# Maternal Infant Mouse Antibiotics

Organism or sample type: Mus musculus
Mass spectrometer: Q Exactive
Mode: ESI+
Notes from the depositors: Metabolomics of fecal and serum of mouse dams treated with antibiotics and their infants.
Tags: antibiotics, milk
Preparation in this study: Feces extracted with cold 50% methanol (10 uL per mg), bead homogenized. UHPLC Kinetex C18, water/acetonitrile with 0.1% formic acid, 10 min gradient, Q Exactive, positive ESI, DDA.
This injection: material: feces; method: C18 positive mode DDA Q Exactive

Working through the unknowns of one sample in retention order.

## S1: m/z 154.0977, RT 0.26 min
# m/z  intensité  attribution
95.060  1000  C5H7N2+ (*CCc1c[nH]cn1)
96.064  57
110.071  34
112.087  298  C5H10N3+ (loss of C2H2O)
136.087  262  C7H10N3+ (loss of H2O)
137.090  22
154.098  428  precursor
-> [M+H]+ of C7H11N3O, probably N-Acetylhistamine, CC(=O)NCCc1c[nH]cn1. Estimated probability 0.88.
Possible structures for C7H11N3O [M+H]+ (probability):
  N-Acetylhistamine, CC(=O)NCCc1c[nH]cn1 (88%)
  not listed (12%)

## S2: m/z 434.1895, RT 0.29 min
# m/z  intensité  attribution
70.065  211  C4H8N+
72.081  545  C4H10N+
84.081  216  C5H10N+
85.029  130  C4H5O2+
93.055  153  C3H9O3+
97.029  133  C5H5O2+
116.071  167  C5H10NO2+
118.087  274  C5H12NO2+
127.087  273  C6H11N2O+
130.086  159  C6H12NO2+
151.087  104  C8H11N2O+
153.076  105
169.097  737  C8H13N2O2+
201.069  295
299.124  164
323.158  130  C12H27N4O2S2+
416.178  106  C17H30N5O3S2+ (loss of H2O)
434.190  1000  precursor
-> Best ion formula, uncertain: C17H32N5O4S2+. This scan alone may not settle the call. Estimated probability 0.74.

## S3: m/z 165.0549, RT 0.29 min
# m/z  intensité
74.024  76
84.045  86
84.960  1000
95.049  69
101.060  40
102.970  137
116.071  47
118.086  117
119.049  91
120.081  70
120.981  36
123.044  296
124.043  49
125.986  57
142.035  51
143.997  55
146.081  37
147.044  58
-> Best ion formula, uncertain: C9H9O3+. Some main peaks are unassigned, so the spectrum may be mixed.

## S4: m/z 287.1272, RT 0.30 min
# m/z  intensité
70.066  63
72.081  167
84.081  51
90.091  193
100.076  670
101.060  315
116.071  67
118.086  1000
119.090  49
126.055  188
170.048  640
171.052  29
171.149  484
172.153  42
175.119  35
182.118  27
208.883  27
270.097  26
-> Small ions: 171.149 C9H19N2O+, 126.055 C6H8NO2+, 118.086 C5H12NO2+, 116.071 C5H10NO2+, 101.060 C5H9O2+, 100.076 C5H10NO+, 90.091 C4H12NO+, 84.081 C5H10N+, 72.081 C4H10N+, 70.066 C4H8N+. Formula candidates: C12H20ClN4O2+ (83% of fragment height). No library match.

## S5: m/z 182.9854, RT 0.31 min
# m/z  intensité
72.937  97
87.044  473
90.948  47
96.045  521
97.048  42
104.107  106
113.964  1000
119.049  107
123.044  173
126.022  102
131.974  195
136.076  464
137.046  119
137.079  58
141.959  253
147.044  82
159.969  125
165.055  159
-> Likely iron adduct ion: FeC5H7N2O2+. This scan alone may not settle the call. Estimated probability 0.76.

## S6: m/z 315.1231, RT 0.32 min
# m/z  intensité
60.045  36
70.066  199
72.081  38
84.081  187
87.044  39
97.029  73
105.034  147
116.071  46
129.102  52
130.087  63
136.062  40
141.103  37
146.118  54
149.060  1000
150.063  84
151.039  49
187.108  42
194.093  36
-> Small ions: 146.118 C7H16NO2+, 130.087 C6H12NO2+, 129.102 C6H13N2O+, 97.029 C5H5O2+, 84.081 C5H10N+, 70.066 C4H8N+. No formula scored well. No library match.

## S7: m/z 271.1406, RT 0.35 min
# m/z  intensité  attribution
56.050  96  C3H6N+
70.066  426  C4H8N+
84.081  1000  C5H10N+
85.029  91  C4H5O2+
86.097  164  C5H12N+
116.071  147  C5H10NO2+
121.065  228  C8H9O+
126.066  389  C5H8N3O+
127.039  131  C6H7O3+
128.071  78
166.098  139  C8H12N3O+
169.134  121  C9H17N2O+
171.077  124  C7H11N2O3+
227.139  95
232.027  106
252.123  107
255.098  79
271.141  328  precursor
-> [M+H]+ of C11H18N4O4; best candidate, uncertain: CC(=O)NC(CCCNc1nc(O)c(C)[nH]1)C(=O)O. Likely class: Carboxylic acids and derivatives. Estimated probability 0.69.
Possible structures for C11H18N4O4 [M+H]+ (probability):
  CC(=O)NC(CCCNc1nc(O)c(C)[nH]1)C(=O)O (69%)
  not listed (31%)

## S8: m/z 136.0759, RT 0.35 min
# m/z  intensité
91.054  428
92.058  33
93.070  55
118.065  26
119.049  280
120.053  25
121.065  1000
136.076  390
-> Composition C8H10NO+; not identified further.

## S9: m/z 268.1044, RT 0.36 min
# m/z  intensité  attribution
70.066  45  C4H8N+
84.081  38
86.097  27
110.071  30
121.065  43
130.087  23
132.102  21
136.062  1000  C5H6N5+
137.046  567  C5H5N4O+
150.055  123  C8H8NO2+
151.058  21
152.057  129  C5H6N5O+
252.123  26
268.105  134  precursor
-> [M+H]+ of C10H13N5O4; best candidate, uncertain: Adenosine, Nc1ncnc2c1ncn2C1OC(CO)C(O)C1O. Likely class: Purine nucleosides. Estimated probability 0.64.
Possible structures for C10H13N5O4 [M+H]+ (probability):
  Adenosine, Nc1ncnc2c1ncn2C1OC(CO)C(O)C1O (64%)
  2'-Deoxyguanosine, N=c1nc(O)c2ncn(C3CC(O)C(CO)O3)c2[nH]1 (3%)
  not listed (33%)

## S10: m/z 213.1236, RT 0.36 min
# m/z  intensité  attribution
70.066  1000  C4H8N+
71.069  37
72.937  34
113.964  238
116.071  236  C5H10NO2+ (loss of C5H7NO)
125.071  21
131.974  51
194.081  67
195.077  25
197.092  32
213.124  359  precursor
-> [M+H]+ of C10H16N2O3; probably Pro-Pro, O=C(O)C1CCCN1C(=O)C1CCCN1 or a near isomer. Likely class: Carboxylic acids and derivatives. Estimated probability 0.71.
Possible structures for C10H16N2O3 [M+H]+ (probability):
  Pro-Pro, O=C(O)C1CCCN1C(=O)C1CCCN1 (71%)
  not listed (29%)

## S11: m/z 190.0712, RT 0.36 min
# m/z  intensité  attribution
70.066  69  C4H8N+
72.081  64  C4H10N+
76.040  78  C2H6NO2+
84.045  314  C4H6NO+
86.060  95  C4H8NO+
86.097  265
88.039  87  C3H6NO2+
98.097  113
102.055  160  C4H8NO2+ (loss of C3H4O3)
112.076  67  C6H10NO+ (loss of CH2O4)
126.055  89  C6H8NO2+ (loss of CH2O2 + H2O)
130.050  1000  C5H8NO3+ (loss of C2H4O2)
144.102  918
144.139  165
145.105  84
148.061  149  C5H10NO4+ (loss of C2H2O)
154.050  135  C7H8NO3+ (loss of 2 H2O)
171.085  57
-> [M+H]+ of C7H11NO5; a weak lead is N-acetyl-dl-glutamic acid, CC(=O)NC(CCC(=O)O)C(=O)O or something close to it. Likely class: Carboxylic acids and derivatives. Estimated probability 0.60.
Possible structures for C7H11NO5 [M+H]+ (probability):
  N-acetyl-dl-glutamic acid, CC(=O)NC(CCC(=O)O)C(=O)O (46%)
  not listed (54%)

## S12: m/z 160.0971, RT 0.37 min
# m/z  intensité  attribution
70.066  31
72.081  85  C4H10N+ (loss of C3H4O3)
86.060  75  C4H8NO+ (loss of C3H6O2)
98.060  463  C5H8NO+ (loss of C2H6O2)
99.055  48
99.064  22
99.092  23
100.076  171  C5H10NO+ (loss of C2H4O2)
101.060  25
113.964  88
114.128  1000
115.131  77
124.076  70  C7H10NO+ (loss of 2 H2O)
142.087  713  C7H12NO2+ (loss of H2O)
142.123  184
143.090  57
143.126  22
160.097  220  precursor
-> Ion C7H14NO3+, likely [M+H]+ of C7H13NO3; structure open. Likely class: Pyrrolidines. Estimated probability 0.96.
Possible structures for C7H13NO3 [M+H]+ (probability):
  1-(2,3-dihydroxypropyl)pyrrolidin-2-one, O=C1CCCN1CC(O)CO (in silico) (19%)
  not listed (81%)

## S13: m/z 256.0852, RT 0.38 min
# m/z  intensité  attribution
70.066  145  C4H8N+
84.081  156  C5H10N+
86.097  74  C5H12N+
95.049  68  C6H7O+
97.029  159  C5H5O2+
104.107  97  C5H14NO+
108.045  147  C6H6NO+
125.071  488
126.022  1000  C2H8NO3S+
129.055  78  C6H9O3+
138.055  83  C7H8NO2+
149.060  105
152.071  73  C8H10NO2+
216.055  85
220.064  131  C8H14NO4S+ (loss of 2 H2O)
238.075  114  C8H16NO5S+ (loss of H2O)
240.087  318
256.084  162  precursor
-> [M+H]+ of C8H17NO6S; best candidate, uncertain: CC(C)(CO)C(O)C(=O)NCCS(=O)(=O)O. Likely class: Fatty Acyls. Estimated probability 0.53.
Possible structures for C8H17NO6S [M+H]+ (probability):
  CC(C)(CO)C(O)C(=O)NCCS(=O)(=O)O (53%)
  not listed (47%)

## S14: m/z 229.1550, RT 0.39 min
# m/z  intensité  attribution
60.081  34  C3H10N+
70.066  94  C4H8N+
83.049  31  C5H7O+
86.060  86  C4H8NO+
98.060  80  C5H8NO+
100.076  31  C5H10NO+
111.044  22  C6H7O2+
124.076  20  C7H10NO+
128.071  24  C6H10NO2+
142.087  133  C7H12NO2+ (loss of C4H9NO)
171.113  21  C8H15N2O2+ (loss of C3H6O)
182.081  27
189.124  31  C8H17N2O3+ (loss of C3H4)
194.081  84
211.108  54
212.092  57
213.124  61  C10H17N2O3+ (loss of CH4)
229.155  1000  precursor
-> Best ion formula, uncertain: C11H21N2O3+. Estimated probability 0.59.

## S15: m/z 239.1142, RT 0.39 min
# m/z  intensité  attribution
70.066  39  C4H8N+
84.081  49  C5H10N+
105.034  90  C7H5O+
111.044  88  C6H7O2+
112.076  51  C6H10NO+
121.065  78  C8H9O+
126.092  102  C7H12NO+
130.087  41  C6H12NO2+
149.060  63
163.076  68
167.071  73
176.107  51
179.057  122  C7H7N4O2+ (loss of C3H8O)
194.118  114
204.102  42
222.113  49
224.091  339  C9H12N4O3+•
239.114  1000  precursor
-> Best ion formula, uncertain: C10H15N4O3+. This spectrum alone may not be enough to confirm it. Estimated probability 0.66.

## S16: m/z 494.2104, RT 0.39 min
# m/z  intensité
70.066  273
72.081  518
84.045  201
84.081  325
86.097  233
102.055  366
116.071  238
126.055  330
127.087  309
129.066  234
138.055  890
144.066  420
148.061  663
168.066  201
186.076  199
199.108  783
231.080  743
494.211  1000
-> Small ions: 168.066 C8H10NO3+, 148.061 C5H10NO4+, 144.066 C6H10NO3+, 138.055 C7H8NO2+, 129.066 C5H9N2O2+, 127.087 C6H11N2O+, 126.055 C6H8NO2+, 116.071 C5H10NO2+, 102.055 C4H8NO2+, 86.097 C5H12N+, 84.081 C5H10N+, 84.045 C4H6NO+, 72.081 C4H10N+, 70.066 C4H8N+. No formula scored well. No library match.

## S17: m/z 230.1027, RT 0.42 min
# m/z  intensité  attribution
70.066  366  C4H8N+
72.081  272  C4H10N+
83.049  268  C5H7O+
84.081  750  C5H10N+
86.060  551  C4H8NO+
98.060  285  C5H8NO+
100.076  261  C5H10NO+
128.071  275  C6H10NO2+
128.107  521  C7H14NO+
139.087  264
144.102  227  C7H14NO2+ (loss of C3H2O3)
171.113  410
189.124  510
194.081  279  C10H12NO3+ (loss of 2 H2O)
211.108  503
212.092  479  C10H14NO4+ (loss of H2O)
213.124  1000
230.103  264  precursor
-> Best ion formula, uncertain: C10H16NO5+. Estimated probability 0.69.

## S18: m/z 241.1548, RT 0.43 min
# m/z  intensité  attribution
70.066  86  C4H8N+
84.081  121  C5H10N+
85.065  101  C5H9O+
86.060  78  C4H8NO+
110.060  85  C6H8NO+
111.044  119  C6H7O2+
112.076  88  C6H10NO+
121.065  314  C8H9O+
126.092  258  C7H12NO+
152.071  262  C8H10NO2+ (loss of C4H11NO)
155.034  389
167.071  133  C9H11O3+ (loss of C3H10N2)
181.050  97
183.029  351
197.045  130
223.144  173  C12H19N2O2+ (loss of H2O)
224.092  85
241.155  1000  precursor
-> Ion C12H21N2O3+, likely [M+NH4]+ of C12H17NO3; structure open. Estimated probability 0.75.

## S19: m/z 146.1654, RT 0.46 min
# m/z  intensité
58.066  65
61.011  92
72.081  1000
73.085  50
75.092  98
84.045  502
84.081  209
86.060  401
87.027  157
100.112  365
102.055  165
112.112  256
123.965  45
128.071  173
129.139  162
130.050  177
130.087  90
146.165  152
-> [M+H]+ of C7H19N3, probably spermidine, NCCCCNCCCN. Some main peaks are unassigned, so the spectrum may be mixed.

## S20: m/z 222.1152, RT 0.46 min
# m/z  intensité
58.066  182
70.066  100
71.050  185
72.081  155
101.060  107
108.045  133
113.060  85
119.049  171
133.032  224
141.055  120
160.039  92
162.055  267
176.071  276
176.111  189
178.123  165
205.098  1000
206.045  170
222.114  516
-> Best ion formula, uncertain: C9H18NO5+. The selected precursor is its M+2 isotope peak.

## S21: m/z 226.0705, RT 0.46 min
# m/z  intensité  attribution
70.066  182  C4H8N+
84.045  50  C4H6NO+
84.081  49
87.044  51  C4H7O2+
110.072  45
124.076  75  C7H10NO+
128.071  185  C6H10NO2+ (loss of C4H2O3)
130.087  64
152.071  427  C8H10NO2+ (loss of C2H2O3)
180.066  1000  C9H10NO3+ (loss of CH2O2)
180.102  46
181.069  86
181.098  72
198.076  166  C9H12NO4+ (loss of CO)
208.097  81
209.092  188
210.150  50
226.071  272  precursor
-> Best ion formula, uncertain: C10H12NO5+. This scan alone may not settle the call. Estimated probability 0.73.

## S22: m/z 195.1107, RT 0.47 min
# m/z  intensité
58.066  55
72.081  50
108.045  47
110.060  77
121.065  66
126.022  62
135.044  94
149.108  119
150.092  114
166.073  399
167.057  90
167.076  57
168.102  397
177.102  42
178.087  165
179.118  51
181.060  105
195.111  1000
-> Composition C8H16N2NaO2+; not identified further. This ion alone may not settle the call.

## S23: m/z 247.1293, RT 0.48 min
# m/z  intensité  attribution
72.081  1000  C4H10N+
74.097  159  C4H12N+
83.049  341  C5H7O+
84.045  358  C4H6NO+
86.060  88  C4H8NO+
110.060  63  C6H8NO+
111.044  247  C6H7O2+
118.086  795  C5H12NO2+
128.071  344  C6H10NO2+
130.050  167  C5H8NO3+
144.102  149  C7H14NO2+
160.087  80
162.103  153
170.081  163  C8H12NO3+ (loss of C2H7NO2)
184.097  237  C9H14NO3+ (loss of CH5NO2)
188.092  147  C8H14NO4+ (loss of C2H5NO)
230.103  212  C10H16NO5+ (loss of NH3)
247.129  200  precursor
-> Ion C10H19N2O5+, likely [M+H]+ of C10H18N2O5; structure open. Likely class: Carboxylic acids and derivatives. This scan alone may not settle the call. Estimated probability 0.92.
Possible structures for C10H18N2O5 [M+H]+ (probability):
  gamma-glutamylvaline, CC(C)C(NC(=O)CCC(N)C(=O)O)C(=O)O (9%)
  2-amino-5-[[(1S)-1-carboxybutyl]amino]-5-oxopentanoic acid, CCCC(NC(=O)CCC(N)C(=O)O)C(=O)O (7%)
  not listed (84%)

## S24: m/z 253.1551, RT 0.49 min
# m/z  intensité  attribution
60.081  62  C3H10N+
70.066  81  C4H8N+
72.081  431  C4H10N+ (*CCCCN)
84.081  176  C5H10N+
121.065  190  C8H9O+
123.044  161  C7H7O2+ (*Cc1ccc(O)c(O)c1)
126.091  124  C7H12NO+
136.076  52  C8H10NO+
149.060  112  C9H9O2+
153.055  70  C8H9O3+
165.055  255  C9H9O3+ (*C(=O)CCc1ccc(O)c(O)c1)
176.071  68  C10H10NO2+ (loss of C3H11NO)
195.065  59
195.113  179  C10H15N2O2+ (loss of C3H6O)
236.129  763  C13H18NO3+ (loss of NH3)
237.133  103
238.119  149
253.155  1000  precursor
-> [M+H]+ of C13H20N2O3, probably N-(4-aminobutyl)-3-(3,4-dihydroxyphenyl)propanimidic acid, NCCCCNC(=O)CCc1ccc(O)c(O)c1. Likely class: Phenols. Estimated probability 0.71.
Possible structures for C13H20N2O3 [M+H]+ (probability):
  N-(4-aminobutyl)-3-(3,4-dihydroxyphenyl)propanimidic acid, NCCCCNC(=O)CCc1ccc(O)c(O)c1 (71%)
  not listed (29%)

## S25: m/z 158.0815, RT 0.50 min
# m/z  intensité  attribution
55.935  73
70.066  1000  C4H8N+ pyrrolinium (proline/pyrrolidine immonium)
72.937  72
79.055  51  C6H7+ (loss of CH5NO3)
90.948  58
106.992  84
112.076  729  C6H10NO+ (loss of CH2O2)
112.112  84
113.079  48
113.964  483
116.071  282  C5H10NO2+ (loss of C2H2O)
125.003  73
128.951  118
131.974  146
135.946  60
140.071  46  C7H10NO2+ (loss of H2O)
142.123  50
158.081  109  precursor
-> [M+H]+ of C7H11NO3, probably N-acetylproline, CC(=O)N1CCCC1C(=O)O. Estimated probability 0.71.
Possible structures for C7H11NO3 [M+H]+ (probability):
  N-acetylproline, CC(=O)N1CCCC1C(=O)O (71%)
  not listed (29%)
